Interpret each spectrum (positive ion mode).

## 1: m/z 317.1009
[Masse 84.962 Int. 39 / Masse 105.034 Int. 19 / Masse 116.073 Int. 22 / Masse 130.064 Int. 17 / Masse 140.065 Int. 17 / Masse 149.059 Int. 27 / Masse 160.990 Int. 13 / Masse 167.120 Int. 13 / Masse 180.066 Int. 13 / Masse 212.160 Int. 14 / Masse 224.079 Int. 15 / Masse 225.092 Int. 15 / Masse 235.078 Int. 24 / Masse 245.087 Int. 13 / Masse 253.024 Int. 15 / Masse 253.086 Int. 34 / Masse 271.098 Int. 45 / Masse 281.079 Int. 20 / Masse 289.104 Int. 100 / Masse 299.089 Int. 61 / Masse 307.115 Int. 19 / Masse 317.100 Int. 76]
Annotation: Ion formula probably C17H17O6+. Elutes at 104 s.

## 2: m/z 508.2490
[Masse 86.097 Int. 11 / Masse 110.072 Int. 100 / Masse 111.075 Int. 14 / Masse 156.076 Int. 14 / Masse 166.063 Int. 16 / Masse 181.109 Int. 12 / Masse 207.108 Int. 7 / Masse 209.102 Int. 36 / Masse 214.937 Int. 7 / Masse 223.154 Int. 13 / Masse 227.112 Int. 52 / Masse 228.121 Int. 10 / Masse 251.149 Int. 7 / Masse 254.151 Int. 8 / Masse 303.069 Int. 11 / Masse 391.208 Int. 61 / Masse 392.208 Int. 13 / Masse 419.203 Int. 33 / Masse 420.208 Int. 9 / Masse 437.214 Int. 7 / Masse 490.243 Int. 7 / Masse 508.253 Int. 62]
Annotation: Ion C22H34N7O7+, likely [M+H]+ of C22H33N7O7; structure open. Estimated probability 0.72. Elutes at 107 s.
Fragment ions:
- 86.097: C5H12N+
- 110.072: C5H8N3+
- 156.076: C6H10N3O2+
- 166.063: C7H8N3O2+
- 254.151: C12H20N3O3+
- 303.069: C8H11N6O7+
- 391.208: C18H27N6O4+
- 419.203: C19H27N6O5+
- 437.214: C19H29N6O6+
- 490.243: C22H32N7O6+
- 508.253: C22H34N7O7+ (precursor)

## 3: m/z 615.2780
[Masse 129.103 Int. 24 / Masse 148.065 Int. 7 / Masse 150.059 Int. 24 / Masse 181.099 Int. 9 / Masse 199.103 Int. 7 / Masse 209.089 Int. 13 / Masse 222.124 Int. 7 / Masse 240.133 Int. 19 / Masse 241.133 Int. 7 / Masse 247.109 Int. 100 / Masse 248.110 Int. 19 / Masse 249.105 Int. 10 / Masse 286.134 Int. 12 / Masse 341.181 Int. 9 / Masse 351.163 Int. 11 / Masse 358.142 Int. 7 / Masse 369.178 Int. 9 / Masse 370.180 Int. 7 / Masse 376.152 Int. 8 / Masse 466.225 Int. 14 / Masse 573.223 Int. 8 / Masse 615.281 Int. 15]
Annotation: Ion C26H43N6O9S+, likely [M+H]+ of C26H42N6O9S; structure open. A better scan would help confirm this. Estimated probability 0.79. Elutes at 107 s.
Fragment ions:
- 129.103: C6H13N2O+
- 150.059: C5H12NO2S+
- 209.089: C5H13N4O5+
- 222.124: C11H16N3O2+
- 615.281: C26H43N6O9S+ (precursor)
Candidates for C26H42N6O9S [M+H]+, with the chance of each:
- CSCCC(NC(=O)C1CCCN1C(=O)C(CCC(=O)O)NC(=O)C(CCCCN)NC(=O)C1CCC(=O)N1)C(=O)O (in silico) 15%
- other 85%

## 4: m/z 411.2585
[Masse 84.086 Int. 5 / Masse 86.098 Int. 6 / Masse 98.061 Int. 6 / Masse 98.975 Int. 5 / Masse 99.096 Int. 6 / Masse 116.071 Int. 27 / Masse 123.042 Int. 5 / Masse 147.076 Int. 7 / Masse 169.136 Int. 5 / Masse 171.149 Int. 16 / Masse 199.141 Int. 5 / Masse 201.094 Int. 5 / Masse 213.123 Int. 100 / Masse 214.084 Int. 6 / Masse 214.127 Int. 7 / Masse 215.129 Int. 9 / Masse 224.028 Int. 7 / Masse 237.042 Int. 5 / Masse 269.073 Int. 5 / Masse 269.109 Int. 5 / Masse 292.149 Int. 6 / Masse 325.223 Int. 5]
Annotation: [M+H]+ of C20H34N4O5; a weak lead is CC(C)C(N)C(=O)NC(C(=O)N1CCCC1C(=O)N1CCCC1C(=O)O)C(C)C or something close to it. Estimated probability 0.68. Elutes at 113 s.
Fragment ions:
- 86.098: C5H12N+
- 98.061: C5H8NO+
- 116.071: C5H10NO2+
- 123.042: C2H7N2O4+
- 147.076: C5H11N2O3+
- 171.149: C9H19N2O+
- 201.094: C13H13O2+
- 213.123: C10H17N2O3+
- 214.084: C8H12N3O4+
- 325.223: C16H29N4O3+
Candidates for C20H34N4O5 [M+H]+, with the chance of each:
- CC(C)C(N)C(=O)NC(C(=O)N1CCCC1C(=O)N1CCCC1C(=O)O)C(C)C 68%
- other 32%

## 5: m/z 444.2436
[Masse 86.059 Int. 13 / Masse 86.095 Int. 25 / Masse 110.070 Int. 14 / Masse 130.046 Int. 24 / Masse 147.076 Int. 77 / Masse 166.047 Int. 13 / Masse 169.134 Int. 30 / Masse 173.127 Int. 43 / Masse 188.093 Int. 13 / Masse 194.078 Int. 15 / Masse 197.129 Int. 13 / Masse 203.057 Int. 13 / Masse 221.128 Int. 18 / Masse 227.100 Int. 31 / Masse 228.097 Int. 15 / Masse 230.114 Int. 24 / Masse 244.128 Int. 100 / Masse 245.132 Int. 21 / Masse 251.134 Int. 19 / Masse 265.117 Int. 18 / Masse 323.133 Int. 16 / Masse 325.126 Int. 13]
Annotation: By mass alone: 86.095 C5H12N+, 86.059 C4H8NO+. Elutes at 123 s.

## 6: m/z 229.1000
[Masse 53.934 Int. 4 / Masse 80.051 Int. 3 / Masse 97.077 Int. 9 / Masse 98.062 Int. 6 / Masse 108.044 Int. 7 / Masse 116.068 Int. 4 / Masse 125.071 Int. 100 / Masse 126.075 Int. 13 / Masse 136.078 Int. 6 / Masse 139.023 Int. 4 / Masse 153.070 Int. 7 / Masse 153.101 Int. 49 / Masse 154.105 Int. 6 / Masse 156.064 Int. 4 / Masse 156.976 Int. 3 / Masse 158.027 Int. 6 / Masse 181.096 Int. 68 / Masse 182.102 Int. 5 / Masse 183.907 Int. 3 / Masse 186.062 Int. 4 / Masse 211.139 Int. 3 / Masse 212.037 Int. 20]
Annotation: Ion C10H17N2O2S+, likely [M+H]+ of C10H16N2O2S; structure open. A better scan would help confirm this. Estimated probability 0.90. Elutes at 126 s.
Fragment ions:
- 97.077: C5H9N2+
- 98.062: C5H8NO+
- 108.044: C6H6NO+
- 125.071: C6H9N2O+
- 136.078: C5H14NOS+
- 153.070: C4H13N2O2S+
- 153.101: C8H13N2O+
- 158.027: C6H8NO2S+
- 181.096: C9H13N2O2+
Candidates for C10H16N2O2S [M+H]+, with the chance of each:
- cyclo(methionylpropyl), CSCCC1NC(=O)C2CCCN2C1=O 47%
- other 53%

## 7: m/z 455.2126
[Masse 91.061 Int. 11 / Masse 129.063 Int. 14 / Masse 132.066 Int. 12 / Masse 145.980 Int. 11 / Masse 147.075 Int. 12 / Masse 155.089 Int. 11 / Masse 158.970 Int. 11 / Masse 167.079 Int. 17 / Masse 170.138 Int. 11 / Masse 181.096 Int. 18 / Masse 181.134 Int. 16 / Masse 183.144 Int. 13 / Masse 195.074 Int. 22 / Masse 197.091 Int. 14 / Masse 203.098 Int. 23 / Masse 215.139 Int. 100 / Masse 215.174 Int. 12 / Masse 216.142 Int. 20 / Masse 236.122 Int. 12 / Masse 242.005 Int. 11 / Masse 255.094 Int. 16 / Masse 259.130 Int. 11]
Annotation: Ion C20H31N4O8+, likely [M+H]+ of C20H30N4O8; structure open. A better scan would help confirm this. Estimated probability 0.86. Elutes at 130 s.
Fragment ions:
- 132.066: C5H10NO3+
- 181.096: C9H13N2O2+
- 181.134: C10H17N2O+
- 195.074: C4H11N4O5+
- 197.091: C9H13N2O3+
- 215.139: C10H19N2O3+
- 236.122: C15H14N3+
- 242.005: C7H4N3O7+
- 255.094: C6H15N4O7+
- 259.130: C11H19N2O5+
Candidates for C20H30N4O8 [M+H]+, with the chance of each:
- CC(C)C(NC(=O)C1CCCN1C(=O)C(CCC(=O)O)NC(=O)C1CCC(=O)N1)C(=O)O (in silico) 13%
- other 87%

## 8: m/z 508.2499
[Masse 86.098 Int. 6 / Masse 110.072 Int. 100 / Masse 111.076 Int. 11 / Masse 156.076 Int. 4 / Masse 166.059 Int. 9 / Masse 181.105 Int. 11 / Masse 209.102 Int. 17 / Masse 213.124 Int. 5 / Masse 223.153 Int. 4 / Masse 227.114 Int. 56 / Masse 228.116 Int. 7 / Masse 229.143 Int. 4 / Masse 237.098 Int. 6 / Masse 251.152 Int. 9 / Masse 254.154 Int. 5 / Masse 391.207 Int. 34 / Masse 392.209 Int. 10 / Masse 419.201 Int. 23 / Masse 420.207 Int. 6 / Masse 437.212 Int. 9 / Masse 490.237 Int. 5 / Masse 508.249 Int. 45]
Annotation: Ion C22H34N7O7+, likely [M+H]+ of C22H33N7O7; structure open. Estimated probability 0.88. Elutes at 137 s.
Fragment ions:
- 86.098: C5H12N+
- 110.072: C5H8N3+
- 213.124: C10H17N2O3+
- 419.201: C19H27N6O5+
- 437.212: C19H29N6O6+
- 508.249: C22H34N7O7+ (precursor)
Candidates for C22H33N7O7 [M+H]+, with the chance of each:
- CCC(C)C(NC(=O)CNC(=O)C1CCC(=O)N1)C(=O)NC(Cc1cnc[nH]1)C(=O)NC(C)C(=O)O (in silico) 21%
- other 79%

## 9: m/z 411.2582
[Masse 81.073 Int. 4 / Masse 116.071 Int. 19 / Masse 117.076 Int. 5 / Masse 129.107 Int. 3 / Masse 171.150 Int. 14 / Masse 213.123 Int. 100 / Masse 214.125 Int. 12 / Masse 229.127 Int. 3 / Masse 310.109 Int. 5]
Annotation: [M+H]+ of C20H34N4O5; probably CC(C)C(N)C(=O)NC(C(=O)N1CCCC1C(=O)N1CCCC1C(=O)O)C(C)C or a near isomer. Estimated probability 0.74. Elutes at 147 s.
Fragment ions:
- 116.071: C5H10NO2+
- 171.150: C9H19N2O+
- 213.123: C10H17N2O3+
Candidates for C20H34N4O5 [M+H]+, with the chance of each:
- CC(C)C(N)C(=O)NC(C(=O)N1CCCC1C(=O)N1CCCC1C(=O)O)C(C)C 74%
- other 26%

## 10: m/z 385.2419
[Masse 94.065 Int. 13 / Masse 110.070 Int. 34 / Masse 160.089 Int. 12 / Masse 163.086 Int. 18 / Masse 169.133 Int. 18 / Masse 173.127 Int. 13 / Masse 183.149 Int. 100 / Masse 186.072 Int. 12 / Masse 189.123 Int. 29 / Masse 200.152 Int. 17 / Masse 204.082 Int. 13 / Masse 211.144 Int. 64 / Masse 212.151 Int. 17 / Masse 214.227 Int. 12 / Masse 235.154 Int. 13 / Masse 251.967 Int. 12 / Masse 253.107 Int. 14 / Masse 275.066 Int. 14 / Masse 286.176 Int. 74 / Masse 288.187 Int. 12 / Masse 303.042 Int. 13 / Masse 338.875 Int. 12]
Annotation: Ion C18H33N4O5+, likely [M+H]+ of C18H32N4O5; structure open. Likely class: Polypeptides. A better scan would help confirm this. Estimated probability 0.89. Elutes at 154 s.
Fragment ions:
- 94.065: C6H8N+
- 163.086: C9H11N2O+
- 169.133: C9H17N2O+
- 183.149: C10H19N2O+
- 189.123: C8H17N2O3+
- 204.082: C15H10N+
- 211.144: C11H19N2O2+
- 214.227: C12H28N3+
- 253.107: C13H17O5+
- 286.176: C13H24N3O4+
Candidates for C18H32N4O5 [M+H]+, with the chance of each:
- CC(C)CC(NC(=O)C1CCCN1C(=O)C(N)C(C)C)C(=O)NCC(=O)O (in silico) 12%
- CCC(C)C(NC(=O)C1CCCN1C(=O)C(N)C(C)C)C(=O)NCC(=O)O (in silico) 3%
- other 85%

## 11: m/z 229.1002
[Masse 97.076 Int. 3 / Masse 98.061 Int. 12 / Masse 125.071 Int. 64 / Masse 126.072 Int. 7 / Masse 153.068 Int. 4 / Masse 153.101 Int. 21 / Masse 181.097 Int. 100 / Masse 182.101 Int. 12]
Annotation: [M+H]+ of C10H16N2O2S; a weak lead is cyclo(methionylpropyl), CSCCC1NC(=O)C2CCCN2C1=O or something close to it. Estimated probability 0.57. Elutes at 158 s.
Fragment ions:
- 98.061: C5H8NO+
- 125.071: C6H9N2O+
- 153.101: C8H13N2O+
- 181.097: C9H13N2O2+
Candidates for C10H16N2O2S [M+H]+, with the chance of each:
- cyclo(methionylpropyl), CSCCC1NC(=O)C2CCCN2C1=O 57%
- other 43%

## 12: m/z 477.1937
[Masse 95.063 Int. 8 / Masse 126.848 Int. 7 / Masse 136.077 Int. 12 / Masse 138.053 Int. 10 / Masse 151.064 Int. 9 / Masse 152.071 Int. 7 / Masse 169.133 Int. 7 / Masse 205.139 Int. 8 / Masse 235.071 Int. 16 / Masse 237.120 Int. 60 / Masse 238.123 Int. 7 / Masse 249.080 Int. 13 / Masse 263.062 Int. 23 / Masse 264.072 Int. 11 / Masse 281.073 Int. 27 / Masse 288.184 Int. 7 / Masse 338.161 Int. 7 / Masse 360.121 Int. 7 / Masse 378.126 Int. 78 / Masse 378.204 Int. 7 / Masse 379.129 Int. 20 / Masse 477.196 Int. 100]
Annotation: Ion C20H30N4NaO8+, likely [M+Na]+ of C20H30N4O8; structure open. A better scan would help confirm this. Estimated probability 0.80. Elutes at 161 s.
Fragment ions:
- 136.077: C8H10NO+
- 152.071: C8H10NO2+
- 288.184: C14H26NO5+
- 378.126: C15H21N3NaO7+
- 477.196: C20H30N4NaO8+ (precursor)
Candidates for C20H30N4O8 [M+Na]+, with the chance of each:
- CC(C)C(NC(=O)C1CCCN1C(=O)C(CCC(=O)O)NC(=O)C1CCC(=O)N1)C(=O)O (in silico) 15%
- other 85%

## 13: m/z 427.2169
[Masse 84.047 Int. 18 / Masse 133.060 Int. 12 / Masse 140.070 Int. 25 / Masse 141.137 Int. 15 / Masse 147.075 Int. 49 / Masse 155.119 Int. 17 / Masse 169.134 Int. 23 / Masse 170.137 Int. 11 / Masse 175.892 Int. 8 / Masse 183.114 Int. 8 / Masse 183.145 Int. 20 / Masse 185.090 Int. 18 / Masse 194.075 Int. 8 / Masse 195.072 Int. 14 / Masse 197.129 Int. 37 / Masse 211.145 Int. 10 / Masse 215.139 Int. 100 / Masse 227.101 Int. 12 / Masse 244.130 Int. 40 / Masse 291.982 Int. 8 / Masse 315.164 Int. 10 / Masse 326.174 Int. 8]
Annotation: Ion formula probably C19H31N4O7+. A better scan would help confirm this. Estimated probability 0.76. Elutes at 165 s.
Fragment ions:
- 133.060: C4H9N2O3+
- 141.137: C8H17N2+
- 147.075: C5H11N2O3+
- 155.119: C8H15N2O+
- 169.134: C9H17N2O+
- 183.114: C9H15N2O2+
- 195.072: C4H11N4O5+
- 197.129: C10H17N2O2+
- 211.145: C11H19N2O2+
- 215.139: C10H19N2O3+
- 244.130: C10H18N3O4+
- 315.164: C13H23N4O5+
- 326.174: C15H24N3O5+

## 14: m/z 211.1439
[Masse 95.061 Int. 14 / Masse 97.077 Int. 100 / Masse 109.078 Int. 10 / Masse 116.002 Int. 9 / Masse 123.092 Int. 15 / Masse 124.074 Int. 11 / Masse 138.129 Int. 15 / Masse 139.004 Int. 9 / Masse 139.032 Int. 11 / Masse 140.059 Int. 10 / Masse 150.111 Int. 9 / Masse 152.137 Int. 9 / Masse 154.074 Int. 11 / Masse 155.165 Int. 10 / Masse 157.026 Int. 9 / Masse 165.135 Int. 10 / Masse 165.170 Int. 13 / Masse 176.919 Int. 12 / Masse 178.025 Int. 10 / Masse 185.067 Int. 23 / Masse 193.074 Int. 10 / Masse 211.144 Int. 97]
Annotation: Ion formula probably C11H19N2O2+. Estimated probability 0.81. Elutes at 198 s.
Fragment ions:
- 95.061: C5H7N2+
- 97.077: C5H9N2+
- 109.078: C6H9N2+
- 123.092: C7H11N2+
- 138.129: C9H16N+
- 211.144: C11H19N2O2+ (precursor)

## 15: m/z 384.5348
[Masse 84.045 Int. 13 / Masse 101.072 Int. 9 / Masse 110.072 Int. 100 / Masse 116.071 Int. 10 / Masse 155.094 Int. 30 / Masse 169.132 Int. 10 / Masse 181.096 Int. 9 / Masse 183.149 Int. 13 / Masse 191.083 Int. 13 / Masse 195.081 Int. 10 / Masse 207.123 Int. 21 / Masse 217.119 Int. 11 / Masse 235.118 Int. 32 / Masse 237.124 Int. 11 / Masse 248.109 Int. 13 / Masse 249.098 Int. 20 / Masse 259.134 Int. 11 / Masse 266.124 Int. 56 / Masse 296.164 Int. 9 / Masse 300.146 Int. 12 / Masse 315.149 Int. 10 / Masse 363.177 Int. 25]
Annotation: By mass alone: 116.071 C5H10NO2+, 101.072 C4H9N2O+, 84.045 C4H6NO+. Elutes at 199 s.

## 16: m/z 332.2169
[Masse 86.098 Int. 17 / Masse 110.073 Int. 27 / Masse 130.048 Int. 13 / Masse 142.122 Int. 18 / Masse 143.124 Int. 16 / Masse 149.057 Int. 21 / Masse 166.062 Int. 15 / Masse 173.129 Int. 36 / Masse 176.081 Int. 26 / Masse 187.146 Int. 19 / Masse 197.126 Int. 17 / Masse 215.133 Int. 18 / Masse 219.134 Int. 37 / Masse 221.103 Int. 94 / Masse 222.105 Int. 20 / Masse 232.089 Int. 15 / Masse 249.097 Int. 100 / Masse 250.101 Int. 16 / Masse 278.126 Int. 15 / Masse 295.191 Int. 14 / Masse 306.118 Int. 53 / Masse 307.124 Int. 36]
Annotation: Ion C15H30N3O5+, likely [M+H]+ of C15H29N3O5; structure open. Estimated probability 0.92. Elutes at 200 s.
Fragment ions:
- 86.098: C5H12N+
- 110.073: C5H8N3+
- 142.122: C8H16NO+
- 149.057: C4H9N2O4+
- 166.062: C7H8N3O2+
- 173.129: C8H17N2O2+
- 176.081: C9H10N3O+
- 187.146: C9H19N2O2+
- 219.134: C9H19N2O4+

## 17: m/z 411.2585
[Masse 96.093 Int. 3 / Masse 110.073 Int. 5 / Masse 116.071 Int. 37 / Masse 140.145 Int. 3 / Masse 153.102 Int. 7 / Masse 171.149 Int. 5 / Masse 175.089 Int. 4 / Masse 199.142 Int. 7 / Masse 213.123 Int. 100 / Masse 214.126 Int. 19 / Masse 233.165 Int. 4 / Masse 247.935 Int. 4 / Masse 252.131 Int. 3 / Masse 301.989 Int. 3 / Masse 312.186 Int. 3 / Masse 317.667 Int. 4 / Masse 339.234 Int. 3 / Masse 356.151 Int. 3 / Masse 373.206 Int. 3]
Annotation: [M+H]+ of C20H34N4O5; probably CC(C)C(N)C(=O)NC(C(=O)N1CCCC1C(=O)N1CCCC1C(=O)O)C(C)C or a near isomer. Likely class: Polypeptides. Estimated probability 0.73. Elutes at 201 s.
Fragment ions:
- 110.073: C5H8N3+
- 116.071: C5H10NO2+
- 153.102: C8H13N2O+
- 171.149: C9H19N2O+
- 213.123: C10H17N2O3+
- 233.165: C14H21N2O+
Candidates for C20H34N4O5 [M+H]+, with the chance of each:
- CC(C)C(N)C(=O)NC(C(=O)N1CCCC1C(=O)N1CCCC1C(=O)O)C(C)C 73%
- other 27%

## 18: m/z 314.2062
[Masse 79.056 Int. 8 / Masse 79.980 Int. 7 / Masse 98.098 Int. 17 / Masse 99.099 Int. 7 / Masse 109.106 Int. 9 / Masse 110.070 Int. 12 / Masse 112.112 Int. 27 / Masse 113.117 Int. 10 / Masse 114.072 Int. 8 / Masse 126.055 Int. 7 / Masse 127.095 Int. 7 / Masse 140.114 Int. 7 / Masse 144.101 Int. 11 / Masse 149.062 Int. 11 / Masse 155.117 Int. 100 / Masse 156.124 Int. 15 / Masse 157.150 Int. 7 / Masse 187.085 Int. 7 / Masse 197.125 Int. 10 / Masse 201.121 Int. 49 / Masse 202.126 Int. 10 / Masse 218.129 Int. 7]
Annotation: Ion C15H28N3O4+, likely [M+H]+ of C15H27N3O4; structure open. Estimated probability 0.80. Elutes at 203 s.
Fragment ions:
- 79.056: C6H7+
- 98.098: C6H12N+
- 110.070: C5H8N3+
- 112.112: C7H14N+
- 126.055: C6H8NO2+
- 144.101: C7H14NO2+
- 149.062: C9H9O2+
- 155.117: C8H15N2O+
- 218.129: C12H16N3O+

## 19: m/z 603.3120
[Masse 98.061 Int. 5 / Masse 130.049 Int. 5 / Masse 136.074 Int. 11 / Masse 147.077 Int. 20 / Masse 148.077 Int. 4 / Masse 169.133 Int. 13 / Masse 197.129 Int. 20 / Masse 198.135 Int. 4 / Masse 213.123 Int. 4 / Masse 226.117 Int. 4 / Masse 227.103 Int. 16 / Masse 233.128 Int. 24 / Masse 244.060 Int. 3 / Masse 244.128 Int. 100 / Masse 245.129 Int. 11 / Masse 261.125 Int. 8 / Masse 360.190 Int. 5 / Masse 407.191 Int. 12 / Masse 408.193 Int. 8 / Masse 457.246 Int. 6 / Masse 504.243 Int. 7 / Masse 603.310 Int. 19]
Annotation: [M+H]+ of C29H42N6O8; probably CC(C)C(N)C(=O)N1CCCC1C(=O)NC(Cc1ccc(O)cc1)C(=O)N1CCCC1C(=O)NC(CCC(N)=O)C(=O)O or a near isomer. Estimated probability 0.75. Elutes at 207 s.
Fragment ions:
- 98.061: C5H8NO+
- 130.049: C5H8NO3+
- 147.077: C5H11N2O3+
- 197.129: C10H17N2O2+
- 213.123: C10H17N2O3+
- 233.128: C13H17N2O2+
- 261.125: C14H17N2O3+
- 504.243: C24H34N5O7+
- 603.310: C29H43N6O8+ (precursor)
Candidates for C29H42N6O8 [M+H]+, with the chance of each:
- CC(C)C(N)C(=O)N1CCCC1C(=O)NC(Cc1ccc(O)cc1)C(=O)N1CCCC1C(=O)NC(CCC(N)=O)C(=O)O 75%
- other 25%

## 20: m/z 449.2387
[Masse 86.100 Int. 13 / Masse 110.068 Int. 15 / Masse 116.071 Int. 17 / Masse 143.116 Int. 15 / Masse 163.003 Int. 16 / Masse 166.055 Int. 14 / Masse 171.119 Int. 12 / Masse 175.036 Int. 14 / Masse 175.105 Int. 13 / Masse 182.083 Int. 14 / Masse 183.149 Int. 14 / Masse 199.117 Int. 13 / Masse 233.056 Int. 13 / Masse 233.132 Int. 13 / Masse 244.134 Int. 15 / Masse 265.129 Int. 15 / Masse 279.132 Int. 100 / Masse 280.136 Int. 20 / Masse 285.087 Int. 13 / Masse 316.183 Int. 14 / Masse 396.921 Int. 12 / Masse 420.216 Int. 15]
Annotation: Ion C22H33N4O6+, likely [M+H]+ of C22H32N4O6; structure open. A better scan would help confirm this. Estimated probability 0.86. Elutes at 209 s.
Fragment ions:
- 116.071: C5H10NO2+
- 171.119: C13H15+
- 175.036: C5H7N2O5+
- 182.083: C9H12NO3+
- 183.149: C10H19N2O+
- 233.056: C11H9N2O4+
- 244.134: C15H18NO2+
- 265.129: C12H17N4O3+
- 285.087: C10H13N4O6+
- 316.183: C21H22N3+
- 420.216: C21H30N3O6+
Candidates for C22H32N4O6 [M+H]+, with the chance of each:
- CCC(C)C(NC(=O)CN)C(=O)N1CCCC1C(=O)NC(Cc1ccc(O)cc1)C(=O)O (in silico) 14%
- other 86%

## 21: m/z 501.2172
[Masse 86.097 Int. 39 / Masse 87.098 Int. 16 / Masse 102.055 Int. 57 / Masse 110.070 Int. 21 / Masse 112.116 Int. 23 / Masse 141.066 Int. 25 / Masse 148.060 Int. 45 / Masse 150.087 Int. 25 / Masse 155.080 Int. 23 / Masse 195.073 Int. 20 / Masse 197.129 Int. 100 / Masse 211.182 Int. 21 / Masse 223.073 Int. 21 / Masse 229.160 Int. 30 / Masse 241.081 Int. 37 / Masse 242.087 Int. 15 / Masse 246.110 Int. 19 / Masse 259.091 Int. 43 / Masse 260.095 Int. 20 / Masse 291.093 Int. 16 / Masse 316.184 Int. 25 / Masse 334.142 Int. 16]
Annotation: By mass alone: 102.055 C4H8NO2+, 86.097 C5H12N+. Often a marker: 86.097 (leucine or isoleucine immonium); isomers are possible. Elutes at 210 s.

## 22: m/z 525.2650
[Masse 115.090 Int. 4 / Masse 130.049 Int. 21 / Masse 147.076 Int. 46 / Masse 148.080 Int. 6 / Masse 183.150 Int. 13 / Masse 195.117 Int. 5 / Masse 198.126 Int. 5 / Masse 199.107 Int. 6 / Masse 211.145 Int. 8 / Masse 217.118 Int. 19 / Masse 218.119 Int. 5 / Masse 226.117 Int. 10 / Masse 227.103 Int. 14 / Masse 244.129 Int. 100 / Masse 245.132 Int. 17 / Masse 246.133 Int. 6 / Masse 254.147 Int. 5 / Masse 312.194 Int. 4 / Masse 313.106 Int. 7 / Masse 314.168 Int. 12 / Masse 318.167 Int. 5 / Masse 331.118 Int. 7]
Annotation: Ion formula probably C23H37N6O8+. Estimated probability 0.53. Elutes at 212 s.
Fragment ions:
- 130.049: C5H8NO3+
- 147.076: C5H11N2O3+
- 183.150: C10H19N2O+
- 195.117: C15H15+
- 211.145: C11H19N2O2+
- 217.118: C9H17N2O4+
- 254.147: C7H20N5O5+
- 313.106: C13H17N2O7+
- 318.167: C13H24N3O6+

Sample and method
Organism or sample type: Staphylococcus aureus
Instrument: maxis
Study design: Untargeted metabolomics of two growth media, cation-adjusted Mueller-Hinton broth and RPMI, each with or without Staphylococcus aureus. The design compares culture against medium-only controls in each medium.
Preparation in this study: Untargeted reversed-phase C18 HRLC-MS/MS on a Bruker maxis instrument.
Medium: RPMI
Title: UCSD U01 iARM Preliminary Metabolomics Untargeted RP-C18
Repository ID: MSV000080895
